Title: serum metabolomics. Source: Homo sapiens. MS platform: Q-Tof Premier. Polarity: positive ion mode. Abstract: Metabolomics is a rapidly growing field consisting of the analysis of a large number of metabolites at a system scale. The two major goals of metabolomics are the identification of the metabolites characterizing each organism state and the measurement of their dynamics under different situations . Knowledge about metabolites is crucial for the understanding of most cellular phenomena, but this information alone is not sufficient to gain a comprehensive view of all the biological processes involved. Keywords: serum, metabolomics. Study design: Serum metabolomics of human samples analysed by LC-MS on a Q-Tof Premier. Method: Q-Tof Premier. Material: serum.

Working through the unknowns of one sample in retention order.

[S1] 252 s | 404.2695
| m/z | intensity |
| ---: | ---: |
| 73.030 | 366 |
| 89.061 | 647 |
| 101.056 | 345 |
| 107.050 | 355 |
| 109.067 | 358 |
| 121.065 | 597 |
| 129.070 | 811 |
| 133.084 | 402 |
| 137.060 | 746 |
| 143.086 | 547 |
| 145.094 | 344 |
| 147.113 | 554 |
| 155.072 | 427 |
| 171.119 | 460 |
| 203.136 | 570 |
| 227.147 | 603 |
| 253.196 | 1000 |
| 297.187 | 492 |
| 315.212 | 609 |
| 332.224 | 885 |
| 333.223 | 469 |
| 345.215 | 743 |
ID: Fragments with one fitting formula: 147.113 C6H15N2O2+, 143.086 C11H11+, 89.061 C4H9O2+, 73.030 C3H5O2+. No formula scored well. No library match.

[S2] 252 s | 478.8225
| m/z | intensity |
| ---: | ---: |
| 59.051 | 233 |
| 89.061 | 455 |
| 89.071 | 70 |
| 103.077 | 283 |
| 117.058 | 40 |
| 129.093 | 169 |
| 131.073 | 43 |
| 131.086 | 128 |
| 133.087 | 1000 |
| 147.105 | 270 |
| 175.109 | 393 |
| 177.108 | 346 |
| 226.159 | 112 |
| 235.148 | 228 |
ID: Fragments with one fitting formula: 131.086 C10H11+, 129.093 C7H13O2+, 89.071 C3H9N2O+, 89.061 C4H9O2+. No formula scored well. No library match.

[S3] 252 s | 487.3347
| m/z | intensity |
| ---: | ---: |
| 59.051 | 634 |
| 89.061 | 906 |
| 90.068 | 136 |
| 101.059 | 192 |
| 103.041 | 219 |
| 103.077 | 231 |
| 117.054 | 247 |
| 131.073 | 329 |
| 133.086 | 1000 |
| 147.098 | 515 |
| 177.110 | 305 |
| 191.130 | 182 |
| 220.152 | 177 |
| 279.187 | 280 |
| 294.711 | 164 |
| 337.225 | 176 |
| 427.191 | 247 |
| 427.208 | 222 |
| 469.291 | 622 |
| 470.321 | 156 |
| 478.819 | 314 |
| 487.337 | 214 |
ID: Fragments with one fitting formula: 89.061 C4H9O2+. No formula scored well. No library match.

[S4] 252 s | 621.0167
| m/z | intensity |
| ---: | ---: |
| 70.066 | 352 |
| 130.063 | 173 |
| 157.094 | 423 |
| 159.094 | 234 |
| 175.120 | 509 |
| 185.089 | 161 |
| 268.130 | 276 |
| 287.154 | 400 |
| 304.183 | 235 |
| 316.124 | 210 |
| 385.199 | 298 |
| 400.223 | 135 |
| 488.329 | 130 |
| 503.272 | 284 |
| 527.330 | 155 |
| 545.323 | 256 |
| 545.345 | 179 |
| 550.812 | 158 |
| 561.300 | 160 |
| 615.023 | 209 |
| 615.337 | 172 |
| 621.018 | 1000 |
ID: Fragments with one fitting formula: 70.066 C4H8N+. No formula scored well. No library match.

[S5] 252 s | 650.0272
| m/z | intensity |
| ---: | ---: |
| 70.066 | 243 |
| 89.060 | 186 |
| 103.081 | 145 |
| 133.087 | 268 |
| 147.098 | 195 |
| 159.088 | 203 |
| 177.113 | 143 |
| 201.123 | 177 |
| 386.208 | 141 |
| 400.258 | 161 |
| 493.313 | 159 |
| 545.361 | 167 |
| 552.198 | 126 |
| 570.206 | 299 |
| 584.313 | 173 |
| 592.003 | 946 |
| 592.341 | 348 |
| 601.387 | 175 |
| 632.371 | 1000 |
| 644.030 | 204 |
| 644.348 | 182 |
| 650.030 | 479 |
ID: Fragments with one fitting formula: 89.060 C4H9O2+, 70.066 C4H8N+. No formula scored well. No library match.

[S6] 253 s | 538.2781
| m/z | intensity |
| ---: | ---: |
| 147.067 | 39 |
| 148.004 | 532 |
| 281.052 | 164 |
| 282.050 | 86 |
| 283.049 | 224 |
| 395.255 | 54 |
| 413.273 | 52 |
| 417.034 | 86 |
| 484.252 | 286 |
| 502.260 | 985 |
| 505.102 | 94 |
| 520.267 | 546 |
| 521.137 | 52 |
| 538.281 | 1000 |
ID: [M+Na]+ of C26H45NO7S; a weak lead is Taurocholic acid, CC(CCC(=O)NCCS(=O)(=O)O)C1CCC2C3C(O)CC4CC(O)CCC4(C)C3CC(O)C12C or something close to it. Class: Steroids and steroid derivatives.
Assigned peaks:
  147.067 C6H11O4+
  538.281 C26H45NNaO7S+ precursor

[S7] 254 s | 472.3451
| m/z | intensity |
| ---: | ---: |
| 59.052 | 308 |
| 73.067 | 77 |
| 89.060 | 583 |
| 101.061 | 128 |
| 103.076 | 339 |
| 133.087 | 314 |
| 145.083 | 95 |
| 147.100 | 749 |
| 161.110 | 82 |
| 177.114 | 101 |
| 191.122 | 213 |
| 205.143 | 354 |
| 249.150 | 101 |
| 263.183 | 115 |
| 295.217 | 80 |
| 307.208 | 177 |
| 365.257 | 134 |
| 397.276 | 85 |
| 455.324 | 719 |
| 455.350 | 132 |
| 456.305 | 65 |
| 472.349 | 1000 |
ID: Neutral losses: NH3 to 455.324. Fragments with one fitting formula: 101.061 C5H9O2+, 89.060 C4H9O2+. No formula scored well. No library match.

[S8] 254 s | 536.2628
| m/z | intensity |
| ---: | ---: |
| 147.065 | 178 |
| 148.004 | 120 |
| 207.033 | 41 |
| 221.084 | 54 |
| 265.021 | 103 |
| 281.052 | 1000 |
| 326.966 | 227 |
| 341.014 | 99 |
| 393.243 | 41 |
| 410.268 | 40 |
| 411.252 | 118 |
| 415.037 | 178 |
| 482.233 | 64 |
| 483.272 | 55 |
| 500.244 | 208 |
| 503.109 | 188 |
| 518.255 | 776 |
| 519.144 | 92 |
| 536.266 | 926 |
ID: The ion is C26H43NNaO7S+. This ion alone may not settle the call.

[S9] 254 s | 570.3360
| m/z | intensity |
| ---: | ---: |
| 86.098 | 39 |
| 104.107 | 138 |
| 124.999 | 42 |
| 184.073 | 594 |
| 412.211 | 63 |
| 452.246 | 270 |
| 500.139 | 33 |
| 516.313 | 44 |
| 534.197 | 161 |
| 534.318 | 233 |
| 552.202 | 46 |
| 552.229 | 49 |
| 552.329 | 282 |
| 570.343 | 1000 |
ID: A weak lead: LPC 18:1;O3, C26H52NO10P, [M+H]+.
Assigned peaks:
  86.098 C5H12N+
  104.107 C5H14NO+
  184.073 C5H15NO4P+
  412.211 C17H35NO8P+ loss of C9H18O2
  452.246 C20H39NO8P+ loss of C6H14O2
  516.313 C26H47NO7P+ loss of 3 H2O
  534.318 C26H49NO8P+ loss of 2 H2O
  552.329 C26H51NO9P+ loss of H2O
  570.343 C26H53NO10P+ precursor

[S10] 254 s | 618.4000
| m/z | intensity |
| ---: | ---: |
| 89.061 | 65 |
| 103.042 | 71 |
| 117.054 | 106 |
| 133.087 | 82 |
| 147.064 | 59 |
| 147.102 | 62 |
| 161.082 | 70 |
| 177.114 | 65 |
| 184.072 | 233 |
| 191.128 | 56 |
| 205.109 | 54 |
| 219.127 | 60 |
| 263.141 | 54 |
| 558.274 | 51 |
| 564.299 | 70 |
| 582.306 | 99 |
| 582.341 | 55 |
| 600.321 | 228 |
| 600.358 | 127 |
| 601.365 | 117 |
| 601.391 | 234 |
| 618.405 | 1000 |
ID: Fragments with one fitting formula: 117.054 C5H9O3+, 89.061 C4H9O2+. No formula scored well. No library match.

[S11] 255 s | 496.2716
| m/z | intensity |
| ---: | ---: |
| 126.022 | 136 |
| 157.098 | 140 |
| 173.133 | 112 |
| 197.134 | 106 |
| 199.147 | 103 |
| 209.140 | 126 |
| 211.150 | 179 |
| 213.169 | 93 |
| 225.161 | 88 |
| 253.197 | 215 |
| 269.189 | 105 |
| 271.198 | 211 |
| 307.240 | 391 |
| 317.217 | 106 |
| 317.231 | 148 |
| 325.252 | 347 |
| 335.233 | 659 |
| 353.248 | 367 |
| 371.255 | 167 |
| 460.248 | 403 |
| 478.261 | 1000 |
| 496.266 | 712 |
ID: No formula scored well. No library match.

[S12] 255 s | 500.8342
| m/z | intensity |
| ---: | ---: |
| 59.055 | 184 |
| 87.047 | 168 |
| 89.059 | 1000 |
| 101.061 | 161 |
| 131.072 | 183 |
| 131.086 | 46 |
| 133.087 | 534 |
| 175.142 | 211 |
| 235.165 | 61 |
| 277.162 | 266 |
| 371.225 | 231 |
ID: Fragments with one fitting formula: 101.061 C5H9O2+, 89.059 C4H9O2+. No formula scored well. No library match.

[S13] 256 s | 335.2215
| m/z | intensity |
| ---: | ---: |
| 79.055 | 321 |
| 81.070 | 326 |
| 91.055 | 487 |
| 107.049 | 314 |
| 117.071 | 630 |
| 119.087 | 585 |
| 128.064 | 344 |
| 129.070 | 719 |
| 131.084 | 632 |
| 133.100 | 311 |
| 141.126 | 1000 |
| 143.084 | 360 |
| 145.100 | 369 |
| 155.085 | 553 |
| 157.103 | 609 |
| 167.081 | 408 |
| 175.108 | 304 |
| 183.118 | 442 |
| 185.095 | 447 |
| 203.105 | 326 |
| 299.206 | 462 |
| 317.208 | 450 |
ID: Fragments with one fitting formula: 157.103 C12H13+, 129.070 C10H9+, 119.087 C9H11+, 117.071 C9H9+, 91.055 C7H7+, 79.055 C6H7+. No formula scored well. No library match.

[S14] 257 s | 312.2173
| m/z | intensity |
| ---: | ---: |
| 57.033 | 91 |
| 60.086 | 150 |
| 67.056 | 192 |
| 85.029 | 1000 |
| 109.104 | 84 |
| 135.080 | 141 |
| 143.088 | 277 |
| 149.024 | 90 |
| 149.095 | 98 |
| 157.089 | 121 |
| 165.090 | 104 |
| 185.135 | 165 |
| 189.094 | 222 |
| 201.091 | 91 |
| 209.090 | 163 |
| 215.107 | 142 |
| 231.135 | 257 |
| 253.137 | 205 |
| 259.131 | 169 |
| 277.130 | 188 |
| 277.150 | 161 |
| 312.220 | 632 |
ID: Fragments with one fitting formula: 85.029 C4H5O2+, 57.033 C3H5O+. Ranked ion formulas (unconfirmed): C17H30NO4+ (score 0.19, explains 32%). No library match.

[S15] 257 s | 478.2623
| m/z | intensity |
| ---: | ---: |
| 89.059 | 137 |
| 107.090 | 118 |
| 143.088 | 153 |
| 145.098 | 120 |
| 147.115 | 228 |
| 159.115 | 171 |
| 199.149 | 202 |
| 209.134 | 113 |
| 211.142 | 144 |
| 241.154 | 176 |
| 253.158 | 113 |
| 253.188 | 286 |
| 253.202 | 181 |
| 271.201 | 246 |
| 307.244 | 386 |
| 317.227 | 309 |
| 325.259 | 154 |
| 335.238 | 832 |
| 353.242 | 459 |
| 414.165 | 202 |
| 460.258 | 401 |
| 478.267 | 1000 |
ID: Best ion formula, uncertain: C26H40NO5S+. Class: Steroids and steroid derivatives.
Assigned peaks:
  199.149 C15H19+
  209.134 C16H17+
  253.158 C18H21O+
  307.244 C23H31+ loss of C3H9NO5S
  317.227 C24H29+ loss of C2H11NO5S
  325.259 C20H37OS+ loss of C6H3NO4
  335.238 C24H31O+ loss of C2H9NO4S
  460.258 C26H38NO4S+ loss of H2O
  478.267 C26H40NO5S+ precursor

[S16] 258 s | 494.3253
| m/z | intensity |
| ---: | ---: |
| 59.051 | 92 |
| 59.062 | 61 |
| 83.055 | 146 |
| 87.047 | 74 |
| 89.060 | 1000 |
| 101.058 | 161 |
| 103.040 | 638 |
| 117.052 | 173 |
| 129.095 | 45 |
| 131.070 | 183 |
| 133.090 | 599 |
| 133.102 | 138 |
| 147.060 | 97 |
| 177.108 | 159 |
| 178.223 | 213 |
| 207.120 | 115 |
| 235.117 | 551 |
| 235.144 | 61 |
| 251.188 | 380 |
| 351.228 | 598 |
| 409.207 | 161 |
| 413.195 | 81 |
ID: Fragments with one fitting formula: 133.102 C10H13+, 103.040 C4H7O3+, 89.060 C4H9O2+. No formula scored well. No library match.

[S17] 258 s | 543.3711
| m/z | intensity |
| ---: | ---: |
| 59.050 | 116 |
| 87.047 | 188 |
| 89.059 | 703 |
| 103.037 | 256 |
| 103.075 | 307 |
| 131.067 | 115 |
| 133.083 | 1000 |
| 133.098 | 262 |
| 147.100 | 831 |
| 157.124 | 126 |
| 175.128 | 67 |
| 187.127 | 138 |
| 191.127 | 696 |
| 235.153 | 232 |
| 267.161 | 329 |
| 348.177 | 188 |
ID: Fragments with one fitting formula: 89.059 C4H9O2+, 59.050 C3H7O+. No formula scored well. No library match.

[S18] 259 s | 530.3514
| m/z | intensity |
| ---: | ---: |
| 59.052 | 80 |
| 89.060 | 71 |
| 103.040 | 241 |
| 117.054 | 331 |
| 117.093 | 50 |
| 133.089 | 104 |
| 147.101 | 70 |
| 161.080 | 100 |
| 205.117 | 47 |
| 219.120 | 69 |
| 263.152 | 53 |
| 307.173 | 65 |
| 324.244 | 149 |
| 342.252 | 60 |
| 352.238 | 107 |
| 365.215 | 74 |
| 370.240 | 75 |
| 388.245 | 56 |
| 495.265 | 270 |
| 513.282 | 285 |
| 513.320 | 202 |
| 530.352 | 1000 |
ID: Fragments with one fitting formula: 117.093 C6H13O2+, 117.054 C5H9O3+, 103.040 C4H7O3+, 89.060 C4H9O2+. No formula scored well. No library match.

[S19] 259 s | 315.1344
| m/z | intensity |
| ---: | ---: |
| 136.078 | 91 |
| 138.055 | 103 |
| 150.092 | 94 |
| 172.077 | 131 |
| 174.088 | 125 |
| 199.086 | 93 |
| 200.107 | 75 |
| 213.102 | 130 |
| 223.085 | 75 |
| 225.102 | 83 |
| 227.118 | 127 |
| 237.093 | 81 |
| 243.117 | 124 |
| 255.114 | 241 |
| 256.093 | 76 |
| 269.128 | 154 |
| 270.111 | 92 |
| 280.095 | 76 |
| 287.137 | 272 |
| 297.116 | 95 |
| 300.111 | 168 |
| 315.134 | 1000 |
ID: Best ion formula, uncertain: C17H19N2O4+.
Assigned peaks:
  138.055 C7H8NO2+ loss of C10H11NO2
  150.092 C9H12NO+ loss of C8H7NO3
  172.077 C11H10NO+ loss of C6H9NO3
  199.086 C12H11N2O+ loss of C5H8O3
  200.107 C13H14NO+ loss of C4H5NO3
  213.102 C13H13N2O+ loss of C4H6O3
  225.102 C14H13N2O+ loss of C3H6O3
  227.118 C14H15N2O+ loss of C3H4O3
  237.093 C16H13O2+ loss of CH6N2O2
  255.114 C15H15N2O2+ loss of C2H4O2
  269.128 C16H17N2O2+ loss of CH2O2
  270.111 C16H16NO3+ loss of CH3NO
  315.134 C17H19N2O4+ precursor

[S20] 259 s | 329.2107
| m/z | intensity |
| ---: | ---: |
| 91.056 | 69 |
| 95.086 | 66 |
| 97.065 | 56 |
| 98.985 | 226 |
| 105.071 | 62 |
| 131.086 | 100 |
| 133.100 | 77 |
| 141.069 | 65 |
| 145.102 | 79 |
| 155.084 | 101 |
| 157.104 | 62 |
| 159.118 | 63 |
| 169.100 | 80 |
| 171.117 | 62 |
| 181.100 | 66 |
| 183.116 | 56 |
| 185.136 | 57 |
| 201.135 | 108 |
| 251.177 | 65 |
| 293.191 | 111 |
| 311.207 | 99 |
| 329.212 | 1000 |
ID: The ion is C21H29O3+.

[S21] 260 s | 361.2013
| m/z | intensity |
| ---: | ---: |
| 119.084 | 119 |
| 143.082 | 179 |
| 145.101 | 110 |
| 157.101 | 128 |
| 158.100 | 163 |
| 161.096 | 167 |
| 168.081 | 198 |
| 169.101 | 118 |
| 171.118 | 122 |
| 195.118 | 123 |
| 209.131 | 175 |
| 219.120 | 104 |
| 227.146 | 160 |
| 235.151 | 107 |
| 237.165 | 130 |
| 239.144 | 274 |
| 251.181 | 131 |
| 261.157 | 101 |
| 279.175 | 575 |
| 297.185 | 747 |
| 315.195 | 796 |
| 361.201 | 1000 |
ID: C21H29O5+; most likely C21H28O5 as [M+H]+. No structure assigned.
Assigned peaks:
  145.101 C11H13+
  157.101 C12H13+
  161.096 C11H13O+
  169.101 C13H13+ loss of C8H16O5
  171.118 C13H15+ loss of C8H14O5
  195.118 C15H15+ loss of C6H14O5
  227.146 C16H19O+ loss of C5H10O4
  235.151 C18H19+ loss of C3H10O5
  237.165 C18H21+ loss of C3H8O5
  239.144 C17H19O+ loss of C4H10O4
  251.181 C19H23+ loss of C2H6O5
  279.175 C20H23O+ loss of CH6O4
  297.185 C20H25O2+ loss of CH2O2 + H2O
  315.195 C20H27O3+ loss of CH2O2
  361.201 C21H29O5+ precursor
Structure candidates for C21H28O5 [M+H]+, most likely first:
  Aldosterone, CC12CCC(=O)C=C1CCC1C2C(O)CC2(C=O)C(C(=O)CO)CCC12 30%
  CC1=CC2C(C(O)CC3(C)C2CCC3(O)C(=O)O)C2(C)CCC(=O)C=C12 12%
  other 58%

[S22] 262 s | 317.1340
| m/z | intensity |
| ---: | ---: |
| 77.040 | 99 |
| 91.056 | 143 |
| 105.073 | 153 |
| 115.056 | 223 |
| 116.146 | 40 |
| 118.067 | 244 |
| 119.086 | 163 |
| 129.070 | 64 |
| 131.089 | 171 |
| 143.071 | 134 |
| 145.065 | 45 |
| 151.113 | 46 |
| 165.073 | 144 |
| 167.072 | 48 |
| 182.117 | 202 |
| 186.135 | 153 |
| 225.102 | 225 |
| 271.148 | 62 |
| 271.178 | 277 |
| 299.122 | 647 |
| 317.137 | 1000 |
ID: Best ion formula, uncertain: C16H22NaO5+. This scan alone may not settle the call.
